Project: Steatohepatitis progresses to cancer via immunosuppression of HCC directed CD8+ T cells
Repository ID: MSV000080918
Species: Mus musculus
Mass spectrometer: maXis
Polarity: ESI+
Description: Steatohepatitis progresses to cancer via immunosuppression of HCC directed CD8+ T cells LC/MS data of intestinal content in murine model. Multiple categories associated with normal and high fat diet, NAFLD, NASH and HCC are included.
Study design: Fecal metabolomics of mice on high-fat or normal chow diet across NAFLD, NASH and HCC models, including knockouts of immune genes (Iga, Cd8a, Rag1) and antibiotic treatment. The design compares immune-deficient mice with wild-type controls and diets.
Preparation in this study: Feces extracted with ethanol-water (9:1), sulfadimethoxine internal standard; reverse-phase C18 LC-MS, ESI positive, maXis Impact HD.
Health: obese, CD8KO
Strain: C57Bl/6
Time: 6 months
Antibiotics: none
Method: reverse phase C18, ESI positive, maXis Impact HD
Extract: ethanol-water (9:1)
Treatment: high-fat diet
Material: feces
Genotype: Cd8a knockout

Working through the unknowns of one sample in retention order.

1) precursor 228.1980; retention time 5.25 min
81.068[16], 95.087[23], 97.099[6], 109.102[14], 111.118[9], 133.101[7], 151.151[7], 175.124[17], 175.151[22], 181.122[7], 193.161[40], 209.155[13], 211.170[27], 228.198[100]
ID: Composition C13H26NO2+; not identified further.

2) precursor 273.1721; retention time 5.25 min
111.048[13], 135.121[10], 145.104[27], 153.129[36] C10H17O+, 163.115[20], 181.123[27] C11H17O2+, 191.110[29], 192.114[13], 209.122[36], 227.129[100] C12H19O4+, 228.133[15], 241.131[11], 255.160[50] C14H23O4+, 256.164[11]
ID: Ion formula probably C14H25O5+. Another ion of the same compound would help confirm this.

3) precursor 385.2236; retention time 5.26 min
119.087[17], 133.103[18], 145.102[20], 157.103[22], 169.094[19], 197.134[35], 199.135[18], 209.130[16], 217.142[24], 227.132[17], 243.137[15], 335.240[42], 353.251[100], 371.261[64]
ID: Small ions: 157.103 C12H13+, 145.102 C11H13+, 133.103 C10H13+, 119.087 C9H11+.

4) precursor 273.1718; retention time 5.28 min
133.098[12], 145.105[10], 153.129[40] C10H17O+, 163.112[19] C11H15O+, 181.124[12] C11H17O2+, 191.109[22] C12H15O2+, 195.138[30] C12H19O2+, 209.119[35] C12H17O3+, 224.131[26], 227.129[100] C12H19O4+, 228.134[13], 242.132[12], 255.161[57] C14H23O4+, 256.169[18]
ID: Ion C14H25O5+, likely [M+H]+ of C14H24O5; structure open.

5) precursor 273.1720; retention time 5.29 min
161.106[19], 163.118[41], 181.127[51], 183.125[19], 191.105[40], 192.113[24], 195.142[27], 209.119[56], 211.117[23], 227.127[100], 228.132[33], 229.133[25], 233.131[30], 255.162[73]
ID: Ion formula probably C14H25O5+. Another ion of the same compound would help confirm this. Some main peaks are unassigned, so the spectrum may be mixed.

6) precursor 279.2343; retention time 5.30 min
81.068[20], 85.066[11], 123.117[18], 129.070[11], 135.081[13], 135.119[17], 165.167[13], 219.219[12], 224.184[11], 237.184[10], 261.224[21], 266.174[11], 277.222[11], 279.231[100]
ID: Ion formula probably C18H31O2+.

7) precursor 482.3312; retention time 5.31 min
75.026[45] C3H7S+, 92.052[14] C3H10NS+, 337.256[15], 353.200[12], 428.300[22] C27H42NOS+, 429.302[9], 434.329[10] C26H44NO4+, 446.311[100] C27H44NO2S+, 447.311[19], 464.322[65] C27H46NO3S+, 465.328[12], 479.280[10], 480.294[11], 482.332[80] C27H48NO4S+ (precursor)
ID: Ion C27H48NO4S+, likely [M+H]+ of C27H47NO4S; structure open. Class: Steroids and steroid derivatives.
Candidates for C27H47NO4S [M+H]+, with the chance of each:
CSCCNC(=O)CCC(C)C1CCC2C3C(O)C(O)C4CC(O)CCC4(C)C3CCC12C, p=25%
CSCCNC(=O)CCC(C)C1CCC2C3C(O)CC4CC(O)CCC4(C)C3CC(O)C12C, p=11%
CSCCNC1CCC2(C)C(C1)CC(O)C1C2CC(O)C2(C)C(C(C)CCC(=O)O)CCC12, p=7%
not listed, p=57%

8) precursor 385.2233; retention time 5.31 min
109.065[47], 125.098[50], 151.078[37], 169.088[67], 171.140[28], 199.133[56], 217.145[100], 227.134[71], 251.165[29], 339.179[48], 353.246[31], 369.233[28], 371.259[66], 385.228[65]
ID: Small ions: 171.140 C10H19O2+.

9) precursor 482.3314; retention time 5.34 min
75.026[40] C3H7S+, 159.118[16] C12H15+, 335.192[24], 337.257[19], 353.204[38], 428.300[49] C27H42NOS+, 429.299[18], 434.334[19], 446.310[100] C27H44NO2S+, 448.306[16], 464.319[74] C27H46NO3S+, 479.349[17], 480.298[30], 482.333[91] C27H48NO4S+ (precursor)
ID: [M+H]+ of C27H47NO4S; a weak lead is CSCCNC(=O)CCC(C)C1CCC2C3C(O)CC4CC(O)CCC4(C)C3CC(O)C12C or something close to it. Class: Steroids and steroid derivatives. A better scan would help confirm this.
Candidates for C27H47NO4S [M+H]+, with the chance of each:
CSCCNC(=O)CCC(C)C1CCC2C3C(O)CC4CC(O)CCC4(C)C3CC(O)C12C, p=33%
CSCCNC(=O)CCC(C)C1CCC2C3C(O)C(O)C4CC(O)CCC4(C)C3CCC12C, p=10%
not listed, p=57%

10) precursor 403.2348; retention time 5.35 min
81.069[48] C6H9+, 113.061[79] C6H9O2+, 145.102[49] C11H13+, 163.115[72], 181.122[60] C11H17O2+, 191.110[89], 209.120[54] C12H17O3+, 227.131[100] C12H19O4+, 228.133[32], 255.162[28] C14H23O4+, 339.180[33] C18H27O6+, 353.251[28], 367.216[34] C20H31O6+, 369.247[30]
ID: Ion formula probably C20H35O8+.

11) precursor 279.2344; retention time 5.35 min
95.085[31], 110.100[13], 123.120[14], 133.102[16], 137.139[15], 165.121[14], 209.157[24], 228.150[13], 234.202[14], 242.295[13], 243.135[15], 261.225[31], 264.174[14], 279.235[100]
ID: Ion formula probably C18H31O2+.

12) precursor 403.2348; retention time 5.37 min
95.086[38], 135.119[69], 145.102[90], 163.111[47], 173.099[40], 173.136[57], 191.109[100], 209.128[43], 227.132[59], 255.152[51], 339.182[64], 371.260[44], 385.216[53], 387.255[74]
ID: Small ions: 145.102 C11H13+, 135.119 C10H15+.

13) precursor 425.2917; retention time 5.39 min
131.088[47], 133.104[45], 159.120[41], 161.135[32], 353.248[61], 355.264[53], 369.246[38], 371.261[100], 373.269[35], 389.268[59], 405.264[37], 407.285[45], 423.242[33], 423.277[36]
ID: Composition C24H41O6+; not identified further.

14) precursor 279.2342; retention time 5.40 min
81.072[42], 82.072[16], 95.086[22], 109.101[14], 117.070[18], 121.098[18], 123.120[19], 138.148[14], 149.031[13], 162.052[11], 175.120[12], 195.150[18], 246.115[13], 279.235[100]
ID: Ion formula probably C18H31O2+.

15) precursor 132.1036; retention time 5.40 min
86.096[100] C5H12N+, 88.014[3], 91.058[16], 132.102[89] C6H14NO2+ (precursor)
ID: Ion formula probably C6H14NO2+. Class: Carboxylic acids and derivatives.
Candidates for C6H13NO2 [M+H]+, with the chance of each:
Isoleucine, CCC(C)C(N)C(=O)O, p=30%
not listed, p=70%

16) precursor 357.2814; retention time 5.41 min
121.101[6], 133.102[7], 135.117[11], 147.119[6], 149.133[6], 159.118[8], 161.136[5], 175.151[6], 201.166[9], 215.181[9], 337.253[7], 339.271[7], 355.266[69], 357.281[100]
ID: Composition C24H37O2+; not identified further.

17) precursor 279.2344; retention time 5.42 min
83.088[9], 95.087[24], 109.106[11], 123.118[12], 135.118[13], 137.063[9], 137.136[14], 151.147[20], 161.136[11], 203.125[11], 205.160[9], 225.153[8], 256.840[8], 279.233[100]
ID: Small ions: 135.118 C10H15+, 123.118 C9H15+, 95.087 C7H11+.

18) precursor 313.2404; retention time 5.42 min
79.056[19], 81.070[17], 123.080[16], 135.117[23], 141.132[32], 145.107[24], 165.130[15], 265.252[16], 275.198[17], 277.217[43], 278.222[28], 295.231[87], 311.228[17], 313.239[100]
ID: Ion formula probably C18H33O4+.

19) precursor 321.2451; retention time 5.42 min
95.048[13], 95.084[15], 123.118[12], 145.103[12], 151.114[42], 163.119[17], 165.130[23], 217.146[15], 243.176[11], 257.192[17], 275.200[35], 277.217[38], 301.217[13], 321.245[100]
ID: Ion formula probably C20H33O3+.

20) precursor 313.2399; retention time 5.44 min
81.069[13], 95.085[12] C7H11+, 97.102[16] C7H13+, 121.099[13], 127.117[13], 141.125[15], 189.106[12], 247.248[11], 265.253[13], 277.218[32] C18H29O2+, 293.218[24], 295.227[100] C18H31O3+, 296.233[35], 313.238[46] C18H33O4+ (precursor)
ID: Ion formula probably C18H33O4+.

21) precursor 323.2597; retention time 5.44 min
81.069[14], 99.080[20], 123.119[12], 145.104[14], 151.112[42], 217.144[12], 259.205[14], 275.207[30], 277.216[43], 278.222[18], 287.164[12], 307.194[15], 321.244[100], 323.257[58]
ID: Composition C20H35O3+; not identified further.

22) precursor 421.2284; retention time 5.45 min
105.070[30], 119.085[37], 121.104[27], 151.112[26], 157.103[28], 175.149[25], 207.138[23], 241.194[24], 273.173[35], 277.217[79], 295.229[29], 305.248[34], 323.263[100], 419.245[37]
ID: Small ions: 157.103 C12H13+.

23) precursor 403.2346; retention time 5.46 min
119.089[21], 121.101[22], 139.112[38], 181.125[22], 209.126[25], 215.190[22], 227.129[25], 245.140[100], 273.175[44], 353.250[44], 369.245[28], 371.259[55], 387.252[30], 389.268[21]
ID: Mass differences fit H2S to 369.245.

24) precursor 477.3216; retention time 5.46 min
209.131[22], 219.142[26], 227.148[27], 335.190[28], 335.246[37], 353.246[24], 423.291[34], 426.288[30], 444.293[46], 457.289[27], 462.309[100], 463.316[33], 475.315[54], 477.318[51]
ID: Mass differences fit 3 H2O to 423.291.

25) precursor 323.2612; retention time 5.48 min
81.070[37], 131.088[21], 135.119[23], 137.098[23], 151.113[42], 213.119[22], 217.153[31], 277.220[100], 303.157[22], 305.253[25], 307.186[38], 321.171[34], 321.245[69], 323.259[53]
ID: Ion formula probably C20H35O3+. Some main peaks are unassigned, so the spectrum may be mixed.

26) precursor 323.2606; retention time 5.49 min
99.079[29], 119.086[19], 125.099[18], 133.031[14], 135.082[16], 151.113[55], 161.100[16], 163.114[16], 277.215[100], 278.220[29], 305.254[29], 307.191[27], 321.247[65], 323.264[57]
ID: Tentative formulas, best first: C20H35O3+ 0.88. Top candidate: [M+H]+ of C20H34O3. Under C20H35O3+: peaks explained: 277.215 C18H29O2+, 163.114 C11H15O+, 151.113 C10H15O+, 135.082 C9H11O+, 119.086 C9H11+.

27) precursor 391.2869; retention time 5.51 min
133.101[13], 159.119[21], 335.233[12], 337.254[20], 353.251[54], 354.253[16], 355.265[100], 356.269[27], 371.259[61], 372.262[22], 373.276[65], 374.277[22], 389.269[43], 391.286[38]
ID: Composition C24H39O4+; not identified further.

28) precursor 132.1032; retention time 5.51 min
86.097[80] C5H12N+, 87.100[4], 105.033[5], 113.964[13], 132.103[100] C6H14NO2+ (precursor)
ID: [M+H]+ of C6H13NO2; a weak lead is Leucine, CC(C)CC(N)C(=O)O or something close to it. Class: Carboxylic acids and derivatives.
Candidates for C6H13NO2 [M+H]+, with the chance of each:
Leucine, CC(C)CC(N)C(=O)O, p=61%
Isoleucine, CCC(C)C(N)C(=O)O, p=7%
not listed, p=32%

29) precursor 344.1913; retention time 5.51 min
88.038[15] C3H6NO2+, 121.101[12] C9H13+, 155.144[28] C10H19O+, 171.112[11], 222.189[56], 223.172[44] C14H23O2+, 239.150[95] C14H23OS+, 240.200[12], 258.153[12] C13H24NO2S+, 280.172[12], 325.196[11], 326.184[25], 327.169[20], 344.191[100] C17H30NO4S+ (precursor)
ID: Ion C17H30NO4S+, likely [M+H]+ of C17H29NO4S; structure open.
